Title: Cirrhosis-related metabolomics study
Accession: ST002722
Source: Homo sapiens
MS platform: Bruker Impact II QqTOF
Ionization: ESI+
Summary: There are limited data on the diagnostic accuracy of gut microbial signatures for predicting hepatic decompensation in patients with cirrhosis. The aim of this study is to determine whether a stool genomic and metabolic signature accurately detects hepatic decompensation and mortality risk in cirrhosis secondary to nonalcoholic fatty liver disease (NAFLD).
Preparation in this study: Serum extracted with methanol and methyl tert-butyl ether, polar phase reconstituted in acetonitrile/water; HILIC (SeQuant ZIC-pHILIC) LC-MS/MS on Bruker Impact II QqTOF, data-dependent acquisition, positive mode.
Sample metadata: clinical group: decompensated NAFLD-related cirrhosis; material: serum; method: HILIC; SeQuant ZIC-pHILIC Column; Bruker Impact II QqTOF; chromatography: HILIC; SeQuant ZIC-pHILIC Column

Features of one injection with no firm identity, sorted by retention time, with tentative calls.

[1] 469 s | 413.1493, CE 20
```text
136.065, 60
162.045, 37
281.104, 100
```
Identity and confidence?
Likely metal adduct ion. Estimated probability 0.58.

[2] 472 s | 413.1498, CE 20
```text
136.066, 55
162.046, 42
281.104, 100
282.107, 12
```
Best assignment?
Likely metal adduct ion. Estimated probability 0.58.

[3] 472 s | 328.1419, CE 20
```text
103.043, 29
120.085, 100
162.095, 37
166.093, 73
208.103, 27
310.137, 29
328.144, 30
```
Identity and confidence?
Composition C15H22NO7+; not identified further. This scan alone may not settle the call. Much of the strong signal is not assigned to this ion.

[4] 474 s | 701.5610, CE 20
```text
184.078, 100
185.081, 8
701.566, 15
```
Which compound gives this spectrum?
C39H78N2O6P+; most likely C39H77N2O6P as [M+H]+. No structure assigned. Class: Sphingolipids. This scan alone may not settle the call. Estimated probability 0.91.
Fragment ions: 701.566 C39H78N2O6P+ (precursor) | 184.078 C12H10NO+

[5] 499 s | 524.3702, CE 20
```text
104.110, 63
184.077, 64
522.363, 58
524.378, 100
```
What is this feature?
Composition C26H55NO7P+; not identified further.

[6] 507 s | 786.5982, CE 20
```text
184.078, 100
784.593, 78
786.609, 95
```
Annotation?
Best ion formula, uncertain: C44H85NO8P+. Class: Glycerophospholipids. This scan alone may not settle the call. Estimated probability 0.81.
Fragment ions: 786.609 C44H85NO8P+ (precursor) | 184.078 C12H10NO+

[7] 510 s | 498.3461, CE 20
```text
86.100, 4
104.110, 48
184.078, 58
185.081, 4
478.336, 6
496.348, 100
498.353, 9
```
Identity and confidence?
Best ion formula, uncertain: C24H51NO7P+. What was isolated is the M+2 isotope of that ion.

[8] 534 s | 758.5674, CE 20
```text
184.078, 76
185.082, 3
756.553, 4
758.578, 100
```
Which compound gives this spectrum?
Likely the lipid PC 34:2 (C42H80NO8P, [M+H]+). This scan alone may not settle the call. Estimated probability 0.85.
Fragment ions: 758.578 C42H81NO8P+ (precursor) | 184.078 C12H10NO+

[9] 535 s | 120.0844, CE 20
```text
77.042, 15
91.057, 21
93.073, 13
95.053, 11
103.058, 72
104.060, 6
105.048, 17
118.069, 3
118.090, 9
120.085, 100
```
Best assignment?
Best ion formula, uncertain: C5H14NS+. Another ion of the same compound would help confirm this. Estimated probability 0.74.
Fragment ions: 120.085 C5H14NS+ (precursor) | 103.058 C5H11S+ (loss of NH3) | 91.057 C4H11S+ (loss of CH3N) | 77.042 C3H9S+ (loss of C2H5N)

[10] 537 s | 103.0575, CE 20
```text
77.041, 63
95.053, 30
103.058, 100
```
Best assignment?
Best ion formula, uncertain: C5H11S+. Estimated probability 0.76.
Ranked candidates for C5H10S [M+H]+: 2,3-dimethylthietane, CC1CSC1C: 6% | Cyclopentanethiol, SC1CCCC1: 4% | 2-methylbut-3-ene-1-thiol, C=CC(C)CS: 3% | not listed: 87%
Fragment ions: 103.058 C5H11S+ (precursor) | 77.041 C3H9S+ (loss of C2H2)

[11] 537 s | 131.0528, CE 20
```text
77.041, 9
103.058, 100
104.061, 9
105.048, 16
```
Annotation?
Best ion formula, uncertain: C6H11OS+. This scan alone may not settle the call. Estimated probability 0.76.
Ranked candidates for C6H10OS [M+H]+: 3-propan-2-ylthietan-2-one, CC(C)C1CSC1=O: 8% | 3,3-dimethyl-2-sulfanylidenebutanal, CC(C)(C)C(=S)C=O: 3% | 3-methyl-1-methylsulfanylbut-3-en-2-one, C=C(C)C(=O)CSC: 3% | not listed: 86%
Fragment ions: 103.058 C5H11S+ (loss of CO) | 77.041 C3H9S+ (loss of C3H2O)

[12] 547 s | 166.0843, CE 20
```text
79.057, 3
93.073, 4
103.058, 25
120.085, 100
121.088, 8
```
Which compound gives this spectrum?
Best ion formula, uncertain: C7H13NNaO2+. Another ion of the same compound would help confirm this. Much of the strong signal is not assigned to this ion.

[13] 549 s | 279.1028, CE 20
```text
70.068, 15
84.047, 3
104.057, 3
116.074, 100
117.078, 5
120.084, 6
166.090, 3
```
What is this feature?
Composition C10H19N2O5S+; not identified further. This scan alone may not settle the call. Much of the strong signal is not assigned to this ion.

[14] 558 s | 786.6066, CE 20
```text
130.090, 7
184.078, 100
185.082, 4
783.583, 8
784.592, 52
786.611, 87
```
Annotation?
Best ion formula, uncertain: C44H85NO8P+. This scan alone may not settle the call.

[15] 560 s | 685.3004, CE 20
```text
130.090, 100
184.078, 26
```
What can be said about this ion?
Likely multiply charged ion. Another ion of the same compound would help confirm this. Estimated probability 0.90.

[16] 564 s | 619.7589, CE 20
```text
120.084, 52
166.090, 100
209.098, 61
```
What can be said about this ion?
Likely multiply charged ion. Another ion of the same compound would help confirm this. Estimated probability 0.90.

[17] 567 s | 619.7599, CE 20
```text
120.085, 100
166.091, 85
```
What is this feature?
Likely multiply charged ion. Another ion of the same compound would help confirm this. Estimated probability 0.90.

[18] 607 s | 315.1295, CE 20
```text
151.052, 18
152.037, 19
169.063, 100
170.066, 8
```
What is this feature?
Composition C10H20N4NaO6+; not identified further.

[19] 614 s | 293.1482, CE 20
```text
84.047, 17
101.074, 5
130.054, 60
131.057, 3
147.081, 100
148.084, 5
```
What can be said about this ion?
Composition C10H21N4O6+; not identified further.

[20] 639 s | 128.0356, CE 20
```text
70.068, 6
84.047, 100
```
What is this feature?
Best ion formula, uncertain: C5H6NO3+. This scan alone may not settle the call.

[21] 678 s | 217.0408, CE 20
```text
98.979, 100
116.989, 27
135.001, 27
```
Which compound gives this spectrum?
Likely inorganic or metal-containing ion. This scan alone may not settle the call. Estimated probability 0.76.

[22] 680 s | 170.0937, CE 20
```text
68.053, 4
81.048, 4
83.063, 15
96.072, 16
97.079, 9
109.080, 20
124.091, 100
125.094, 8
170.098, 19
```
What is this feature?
Best ion formula, uncertain: C7H12N3O2+. This scan alone may not settle the call.

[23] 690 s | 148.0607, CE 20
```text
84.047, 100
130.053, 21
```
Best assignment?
Best ion formula, uncertain: C5H10NO4+. This scan alone may not settle the call. Much of the strong signal is not assigned to this ion.

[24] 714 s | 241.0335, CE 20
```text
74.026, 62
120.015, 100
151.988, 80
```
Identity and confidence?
Likely Cystine, NC(CSSCC(N)C(=O)O)C(=O)O (C6H12N2O4S2, [M+H]+). Class: Carboxylic acids and derivatives. Estimated probability 0.88.
Ranked candidates for C6H12N2O4S2 [M+H]+: Cystine, NC(CSSCC(N)C(=O)O)C(=O)O: 88% | not listed: 12%

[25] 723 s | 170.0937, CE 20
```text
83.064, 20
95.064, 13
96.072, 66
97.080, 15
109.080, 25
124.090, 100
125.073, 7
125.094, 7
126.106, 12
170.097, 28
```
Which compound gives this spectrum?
Composition C7H12N3O2+; not identified further. This scan alone may not settle the call.

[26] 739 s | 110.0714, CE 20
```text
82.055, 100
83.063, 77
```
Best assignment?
Best ion formula, uncertain: C5H8N3+. Much of the strong signal is not assigned to this ion.

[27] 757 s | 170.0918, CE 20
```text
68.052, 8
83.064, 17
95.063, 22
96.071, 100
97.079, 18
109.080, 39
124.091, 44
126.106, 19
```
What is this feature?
Best ion formula, uncertain: C7H12N3O2+. This scan alone may not settle the call. Much of the strong signal is not assigned to this ion.

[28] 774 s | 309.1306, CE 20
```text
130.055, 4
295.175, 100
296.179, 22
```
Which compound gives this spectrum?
Composition C11H21N2O8+; not identified further. This scan alone may not settle the call. Much of the strong signal is not assigned to this ion.

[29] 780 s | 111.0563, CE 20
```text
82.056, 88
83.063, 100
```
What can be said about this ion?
Composition C5H7N2O+; not identified further. This scan alone may not settle the call.

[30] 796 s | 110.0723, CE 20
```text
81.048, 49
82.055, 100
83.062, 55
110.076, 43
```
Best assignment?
Composition C5H8N3+; not identified further. This scan alone may not settle the call. Much of the strong signal is not assigned to this ion.

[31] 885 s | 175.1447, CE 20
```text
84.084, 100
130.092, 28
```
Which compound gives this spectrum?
Best ion formula, uncertain: C8H19N2O2+. This scan alone may not settle the call. Much of the strong signal is not assigned to this ion.

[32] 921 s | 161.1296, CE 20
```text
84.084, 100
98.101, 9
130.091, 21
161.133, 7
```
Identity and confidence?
Best ion formula, uncertain: C7H17N2O2+. This scan alone may not settle the call. Much of the strong signal is not assigned to this ion.

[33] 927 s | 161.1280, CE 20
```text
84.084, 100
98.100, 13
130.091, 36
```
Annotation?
Best ion formula, uncertain: C7H17N2O2+. This scan alone may not settle the call. Much of the strong signal is not assigned to this ion.

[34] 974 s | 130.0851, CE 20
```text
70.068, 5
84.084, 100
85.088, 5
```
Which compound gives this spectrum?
Best ion formula, uncertain: C6H12NO2+. This scan alone may not settle the call. Much of the strong signal is not assigned to this ion.
